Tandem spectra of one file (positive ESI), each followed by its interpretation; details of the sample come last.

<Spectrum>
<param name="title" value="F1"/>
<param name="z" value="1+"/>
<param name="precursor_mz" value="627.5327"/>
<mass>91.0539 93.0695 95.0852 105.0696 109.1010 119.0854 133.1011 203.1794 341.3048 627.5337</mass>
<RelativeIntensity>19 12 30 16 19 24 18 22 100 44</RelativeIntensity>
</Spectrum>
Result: Peaks explained: 341.3048 C21H41O3+, 203.1794 C15H23+, 119.0854 C9H11+, 109.1010 C8H13+, 95.0852 C7H11+, 91.0539 C7H7+. Ion formula probably C41H71O4+. RT = 17.0 min

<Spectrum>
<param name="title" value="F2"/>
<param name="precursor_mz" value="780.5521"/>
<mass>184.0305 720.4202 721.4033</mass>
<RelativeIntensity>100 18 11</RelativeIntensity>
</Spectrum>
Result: A weak lead: PC 36:5, C44H79NO8P, [M]+. RT = 17.4 min

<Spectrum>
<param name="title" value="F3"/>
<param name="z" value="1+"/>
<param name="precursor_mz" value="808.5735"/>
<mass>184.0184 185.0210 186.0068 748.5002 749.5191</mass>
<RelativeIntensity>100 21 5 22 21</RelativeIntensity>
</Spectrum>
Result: Ion formula probably C46H81NO8P+. What was isolated is the M+2 isotope of that ion. RT = 17.4 min

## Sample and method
Species: Homo sapiens
Extract: modified Folch chloroform/methanol
Material: plasma
Method: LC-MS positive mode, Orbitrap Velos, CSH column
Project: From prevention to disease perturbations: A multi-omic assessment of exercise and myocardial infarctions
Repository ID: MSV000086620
